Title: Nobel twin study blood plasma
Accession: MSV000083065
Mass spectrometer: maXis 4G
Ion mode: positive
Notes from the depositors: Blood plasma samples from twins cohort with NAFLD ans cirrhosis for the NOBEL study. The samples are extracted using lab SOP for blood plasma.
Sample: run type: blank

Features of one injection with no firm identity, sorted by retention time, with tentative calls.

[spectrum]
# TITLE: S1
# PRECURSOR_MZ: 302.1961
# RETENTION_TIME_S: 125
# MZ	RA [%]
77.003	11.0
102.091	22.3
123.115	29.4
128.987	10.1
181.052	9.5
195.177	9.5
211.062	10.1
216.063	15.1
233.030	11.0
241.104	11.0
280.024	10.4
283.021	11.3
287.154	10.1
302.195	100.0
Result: Ion formula probably C15H28NO5+. A better scan would help confirm this.

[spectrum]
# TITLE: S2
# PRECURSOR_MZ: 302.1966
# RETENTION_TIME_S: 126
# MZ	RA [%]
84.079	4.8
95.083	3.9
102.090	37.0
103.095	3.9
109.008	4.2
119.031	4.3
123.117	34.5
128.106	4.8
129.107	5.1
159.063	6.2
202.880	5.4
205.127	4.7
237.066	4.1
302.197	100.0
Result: Ion formula probably C15H28NO5+. A better scan would help confirm this.

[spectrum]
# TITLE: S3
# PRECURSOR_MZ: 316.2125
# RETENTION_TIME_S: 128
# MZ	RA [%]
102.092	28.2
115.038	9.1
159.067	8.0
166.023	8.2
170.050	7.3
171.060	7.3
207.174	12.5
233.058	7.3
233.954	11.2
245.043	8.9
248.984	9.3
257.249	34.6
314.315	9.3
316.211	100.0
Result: Ion formula probably C16H30NO5+. A better scan would help confirm this.

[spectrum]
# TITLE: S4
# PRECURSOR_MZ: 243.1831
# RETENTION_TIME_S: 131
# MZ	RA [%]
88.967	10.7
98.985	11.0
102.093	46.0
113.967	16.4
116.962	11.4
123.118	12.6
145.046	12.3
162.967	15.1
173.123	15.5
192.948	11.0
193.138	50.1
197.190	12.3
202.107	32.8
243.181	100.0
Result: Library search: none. Formula: undetermined.

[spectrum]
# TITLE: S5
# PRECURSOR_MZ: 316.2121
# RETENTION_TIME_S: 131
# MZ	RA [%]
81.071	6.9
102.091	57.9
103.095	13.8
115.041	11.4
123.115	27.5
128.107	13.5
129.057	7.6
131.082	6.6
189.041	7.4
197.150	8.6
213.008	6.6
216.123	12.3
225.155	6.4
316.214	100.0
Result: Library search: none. Formula: undetermined.

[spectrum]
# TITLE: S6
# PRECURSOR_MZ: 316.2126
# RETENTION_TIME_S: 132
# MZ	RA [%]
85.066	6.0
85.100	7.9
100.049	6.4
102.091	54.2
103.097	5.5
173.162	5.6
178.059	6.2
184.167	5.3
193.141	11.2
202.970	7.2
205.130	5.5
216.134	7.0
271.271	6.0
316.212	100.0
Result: Ion formula probably C16H30NO5+. A better scan would help confirm this. (p = 0.72).
Peak assignments: m/z 85.100 C6H13+; m/z 102.091 C5H12NO+; m/z 316.212 precursor
Ranked candidates for C16H29NO5 [M+H]+: COC(=O)CCC(=O)OCCN1C(C)(C)CC(O)CC1(C)C, p=0.25; C=C(CC(=O)OC)OOCCN1C(C)(C)CC(O)CC1(C)C, p=0.05; other, p=0.70

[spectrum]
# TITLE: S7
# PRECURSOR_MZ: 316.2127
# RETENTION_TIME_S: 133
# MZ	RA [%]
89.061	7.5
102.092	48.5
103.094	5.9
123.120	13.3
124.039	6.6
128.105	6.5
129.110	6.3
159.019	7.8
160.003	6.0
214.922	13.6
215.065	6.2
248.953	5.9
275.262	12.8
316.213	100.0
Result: Ion formula probably C16H30NO5+. A better scan would help confirm this.

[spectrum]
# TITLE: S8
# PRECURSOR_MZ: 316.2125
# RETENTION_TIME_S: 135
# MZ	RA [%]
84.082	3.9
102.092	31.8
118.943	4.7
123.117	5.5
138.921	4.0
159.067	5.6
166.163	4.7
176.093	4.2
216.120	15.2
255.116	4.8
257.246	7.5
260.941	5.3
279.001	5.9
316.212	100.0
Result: Ion C16H30NO5+, likely [M+H]+ of C16H29NO5; structure open.

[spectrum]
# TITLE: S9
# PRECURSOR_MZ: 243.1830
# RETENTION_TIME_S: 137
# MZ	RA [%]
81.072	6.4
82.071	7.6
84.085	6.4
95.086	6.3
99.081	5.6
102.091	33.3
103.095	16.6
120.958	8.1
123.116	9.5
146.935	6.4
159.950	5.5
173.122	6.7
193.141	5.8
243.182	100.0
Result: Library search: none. Formula: undetermined. Small ions: 102.091 C5H12NO+, 95.086 C7H11+.

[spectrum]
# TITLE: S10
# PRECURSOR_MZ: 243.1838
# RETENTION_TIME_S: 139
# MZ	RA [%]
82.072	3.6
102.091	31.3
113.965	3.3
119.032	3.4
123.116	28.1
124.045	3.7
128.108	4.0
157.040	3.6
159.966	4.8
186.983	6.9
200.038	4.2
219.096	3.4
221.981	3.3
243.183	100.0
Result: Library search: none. Formula: undetermined. Small ions: 123.116 C9H15+.

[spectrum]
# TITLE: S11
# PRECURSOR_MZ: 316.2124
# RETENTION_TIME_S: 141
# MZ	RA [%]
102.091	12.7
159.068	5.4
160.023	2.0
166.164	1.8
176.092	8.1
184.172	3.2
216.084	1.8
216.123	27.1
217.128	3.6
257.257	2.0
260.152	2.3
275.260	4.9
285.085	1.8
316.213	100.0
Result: Ion formula probably C16H30NO5+. (p = 0.83).
Peak assignments: m/z 102.091 C5H12NO+; m/z 159.068 C10H9NO+•; m/z 160.023 C5H6NO5+; m/z 176.092 C7H14NO4+; m/z 216.123 C10H18NO4+; m/z 316.213 precursor
Ranked candidates for C16H29NO5 [M+H]+: COC(=O)CCC(=O)OCCN1C(C)(C)CC(O)CC1(C)C, p=0.20; C=C(CC(=O)OC)OOCCN1C(C)(C)CC(O)CC1(C)C, p=0.13; COC(=O)CCC(=O)OCCN1C(C)(C)CCC(O)C1(C)C, p=0.04; other, p=0.63

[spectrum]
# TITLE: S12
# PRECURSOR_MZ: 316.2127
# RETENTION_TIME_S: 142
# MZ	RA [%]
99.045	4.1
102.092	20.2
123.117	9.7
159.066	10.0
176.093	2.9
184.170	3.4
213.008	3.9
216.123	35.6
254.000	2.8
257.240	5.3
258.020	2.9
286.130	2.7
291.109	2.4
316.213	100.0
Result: Ion C16H30NO5+, likely [M+H]+ of C16H29NO5; structure open. (p = 0.81).
Peak assignments: m/z 99.045 C5H7O2+; m/z 102.092 C5H12NO+; m/z 123.117 C9H15+; m/z 184.170 C11H22NO+; m/z 216.123 C10H18NO4+; m/z 316.213 precursor
Ranked candidates for C16H29NO5 [M+H]+: COC(=O)CCC(=O)OCCN1C(C)(C)CC(O)CC1(C)C, p=0.38; C=C(CC(=O)OC)OOCCN1C(C)(C)CC(O)CC1(C)C, p=0.19; other, p=0.43

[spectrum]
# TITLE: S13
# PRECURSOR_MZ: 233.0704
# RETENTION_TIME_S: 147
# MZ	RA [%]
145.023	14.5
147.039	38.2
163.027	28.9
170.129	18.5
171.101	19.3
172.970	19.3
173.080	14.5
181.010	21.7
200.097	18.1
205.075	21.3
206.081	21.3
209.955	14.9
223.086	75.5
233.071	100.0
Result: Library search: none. Formula: undetermined. Neutral losses: CO to 205.075.

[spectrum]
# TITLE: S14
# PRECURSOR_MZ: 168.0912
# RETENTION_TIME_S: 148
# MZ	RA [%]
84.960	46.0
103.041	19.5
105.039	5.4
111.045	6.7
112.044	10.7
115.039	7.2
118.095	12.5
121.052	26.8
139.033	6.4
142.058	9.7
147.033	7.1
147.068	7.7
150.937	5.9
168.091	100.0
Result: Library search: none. Formula: undetermined.

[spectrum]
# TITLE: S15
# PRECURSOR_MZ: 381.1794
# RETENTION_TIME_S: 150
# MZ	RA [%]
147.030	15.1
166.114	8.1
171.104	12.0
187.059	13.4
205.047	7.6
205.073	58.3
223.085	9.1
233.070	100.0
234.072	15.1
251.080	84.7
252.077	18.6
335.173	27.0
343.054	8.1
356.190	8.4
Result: Ion formula probably C22H25N2O4+. A better scan would help confirm this. (p = 0.56).
Peak assignments: m/z 171.104 C12H13N+•; m/z 205.073 C11H11NO3+•; m/z 233.070 C15H9N2O+; m/z 252.077 C16H12O3+•

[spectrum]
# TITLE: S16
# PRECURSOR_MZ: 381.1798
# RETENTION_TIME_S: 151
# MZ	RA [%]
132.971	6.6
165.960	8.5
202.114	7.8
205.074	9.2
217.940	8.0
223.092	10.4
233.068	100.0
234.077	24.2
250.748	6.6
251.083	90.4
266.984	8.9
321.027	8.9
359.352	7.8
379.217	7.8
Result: Ion formula probably C22H25N2O4+. A better scan would help confirm this. (p = 0.62).
Peak assignments: m/z 233.068 C12H11NO4+•; m/z 234.077 C12H12NO4+; m/z 251.083 C15H11N2O2+

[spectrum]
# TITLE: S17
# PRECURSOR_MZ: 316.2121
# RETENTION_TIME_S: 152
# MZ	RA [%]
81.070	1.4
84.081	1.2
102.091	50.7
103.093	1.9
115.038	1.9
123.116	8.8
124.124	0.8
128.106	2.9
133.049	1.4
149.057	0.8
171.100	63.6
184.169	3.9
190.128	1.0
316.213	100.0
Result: Ion formula probably C16H30NO5+. A better scan would help confirm this.

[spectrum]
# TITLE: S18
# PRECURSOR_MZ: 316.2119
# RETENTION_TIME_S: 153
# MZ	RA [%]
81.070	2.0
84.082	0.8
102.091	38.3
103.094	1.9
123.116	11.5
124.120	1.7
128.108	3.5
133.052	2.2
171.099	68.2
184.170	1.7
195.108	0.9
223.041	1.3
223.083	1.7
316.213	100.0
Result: Ion formula probably C16H30NO5+. A better scan would help confirm this.

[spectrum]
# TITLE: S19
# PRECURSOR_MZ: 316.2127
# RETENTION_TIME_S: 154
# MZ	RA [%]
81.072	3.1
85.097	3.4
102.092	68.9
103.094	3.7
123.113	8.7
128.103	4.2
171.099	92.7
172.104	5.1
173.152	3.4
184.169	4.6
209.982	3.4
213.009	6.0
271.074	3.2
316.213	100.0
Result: Ion formula probably C16H30NO5+. A better scan would help confirm this.

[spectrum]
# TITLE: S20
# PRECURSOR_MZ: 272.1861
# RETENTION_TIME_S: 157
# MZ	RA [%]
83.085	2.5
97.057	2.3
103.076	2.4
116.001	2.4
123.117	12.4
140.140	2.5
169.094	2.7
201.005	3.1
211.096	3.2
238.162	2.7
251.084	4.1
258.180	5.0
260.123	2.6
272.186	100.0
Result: Ion formula probably C14H26NO4+.

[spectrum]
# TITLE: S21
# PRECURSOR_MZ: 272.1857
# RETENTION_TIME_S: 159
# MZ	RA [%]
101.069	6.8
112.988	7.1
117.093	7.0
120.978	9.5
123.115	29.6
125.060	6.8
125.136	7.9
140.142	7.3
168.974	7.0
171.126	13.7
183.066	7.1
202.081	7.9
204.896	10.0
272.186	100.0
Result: Ion formula probably C14H26NO4+. A better scan would help confirm this.

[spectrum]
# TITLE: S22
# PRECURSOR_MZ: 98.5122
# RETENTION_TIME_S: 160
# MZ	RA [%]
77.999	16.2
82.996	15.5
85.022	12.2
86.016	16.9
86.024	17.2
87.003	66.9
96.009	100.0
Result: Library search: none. Formula: undetermined.

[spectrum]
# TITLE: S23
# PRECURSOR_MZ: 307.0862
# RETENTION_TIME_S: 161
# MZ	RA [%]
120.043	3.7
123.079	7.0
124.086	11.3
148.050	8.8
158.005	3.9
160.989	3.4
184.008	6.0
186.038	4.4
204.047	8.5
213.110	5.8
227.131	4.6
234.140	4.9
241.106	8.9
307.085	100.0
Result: Ion C13H15N4O3S+, likely [M+H]+ of C13H14N4O3S; structure open.

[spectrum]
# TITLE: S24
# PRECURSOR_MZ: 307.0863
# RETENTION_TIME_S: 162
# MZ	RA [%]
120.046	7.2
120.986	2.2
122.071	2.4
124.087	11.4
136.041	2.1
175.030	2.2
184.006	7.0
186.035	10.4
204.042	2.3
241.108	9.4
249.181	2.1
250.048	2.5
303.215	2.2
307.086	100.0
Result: Tentatively Cc1cc(C)nc(NS(=O)(=O)c2ccc(NC=O)cc2)n1 or a related isomer (C13H14N4O3S, [M+H]+). Class: Benzene and substituted derivatives. (p = 0.51).
Peak assignments: m/z 122.071 C6H8N3+; m/z 124.087 C6H10N3+; m/z 184.006 C7H6NO3S+; m/z 186.035 C8H10O3S+•; m/z 241.108 C13H13N4O+ loss of H2O2S; m/z 307.086 precursor
Ranked candidates for C13H14N4O3S [M+H]+: Cc1cc(C)nc(NS(=O)(=O)c2ccc(NC=O)cc2)n1, p=0.38; formylsulfamethin, Cc1cc(NS(=O)(=O)c2ccc(NC=O)cc2)nc(C)n1, p=0.12; C=Nc1ccc(S(=O)(=O)Nc2nc(C)cc(C)n2)cc1O (in silico), p=0.05; other, p=0.45

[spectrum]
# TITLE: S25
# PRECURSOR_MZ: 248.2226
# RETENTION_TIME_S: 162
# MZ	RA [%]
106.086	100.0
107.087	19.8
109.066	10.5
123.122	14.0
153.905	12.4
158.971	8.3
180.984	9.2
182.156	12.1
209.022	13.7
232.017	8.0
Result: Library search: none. Formula candidates: C13H30NO3+ (score 0.21, explains 32%). Small ions: 106.086 C4H12NO2+.

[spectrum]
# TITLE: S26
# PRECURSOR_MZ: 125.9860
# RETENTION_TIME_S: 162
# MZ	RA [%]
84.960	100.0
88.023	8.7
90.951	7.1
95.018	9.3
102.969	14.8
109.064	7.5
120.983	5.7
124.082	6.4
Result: Probably not a sample metabolite as such: calcium adduct ion, CaC3H4NO2+. (p = 0.65)

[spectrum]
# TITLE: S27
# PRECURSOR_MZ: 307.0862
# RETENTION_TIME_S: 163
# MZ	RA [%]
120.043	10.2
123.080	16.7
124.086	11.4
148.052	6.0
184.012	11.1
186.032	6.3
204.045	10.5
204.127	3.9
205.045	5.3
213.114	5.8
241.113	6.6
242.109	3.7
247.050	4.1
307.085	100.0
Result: Ion C13H15N4O3S+, likely [M+H]+ of C13H14N4O3S; structure open.

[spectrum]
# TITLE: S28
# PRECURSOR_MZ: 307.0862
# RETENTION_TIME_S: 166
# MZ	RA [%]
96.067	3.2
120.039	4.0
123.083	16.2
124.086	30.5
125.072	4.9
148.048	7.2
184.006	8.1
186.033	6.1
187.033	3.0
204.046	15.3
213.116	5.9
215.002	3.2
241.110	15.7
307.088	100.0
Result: Ion C13H15N4O3S+, likely [M+H]+ of C13H14N4O3S; structure open.

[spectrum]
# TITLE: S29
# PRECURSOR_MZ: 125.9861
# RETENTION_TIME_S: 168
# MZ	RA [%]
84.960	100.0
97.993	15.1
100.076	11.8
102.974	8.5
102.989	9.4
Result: Likely inorganic or metal-containing ion. A better scan would help confirm this. (p = 0.78)
